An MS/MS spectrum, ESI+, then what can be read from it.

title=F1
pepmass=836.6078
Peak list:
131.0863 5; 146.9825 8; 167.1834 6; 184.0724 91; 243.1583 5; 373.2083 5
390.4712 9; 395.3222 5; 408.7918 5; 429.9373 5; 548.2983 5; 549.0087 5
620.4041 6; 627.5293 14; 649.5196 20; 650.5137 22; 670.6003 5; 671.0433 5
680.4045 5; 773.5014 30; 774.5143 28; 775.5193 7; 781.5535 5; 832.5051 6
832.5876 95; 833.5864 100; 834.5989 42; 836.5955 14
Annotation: Tentative composition C48H85NO8P+. The selected precursor is its M+2 isotope peak. Retention 388 s.

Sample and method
Sample origin: Homo sapiens
Acquired on: maXis
Study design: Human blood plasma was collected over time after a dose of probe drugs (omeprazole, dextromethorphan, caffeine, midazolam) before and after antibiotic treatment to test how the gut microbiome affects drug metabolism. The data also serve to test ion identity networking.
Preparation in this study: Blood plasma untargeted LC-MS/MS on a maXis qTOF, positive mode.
Time: 005 min after dosing
Material: blood plasma
Treatment: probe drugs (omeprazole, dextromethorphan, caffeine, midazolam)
Method: LC-MS/MS positive mode maXis
Clinical group: before antibiotics
Study: INN - Drug Metabolism Blood
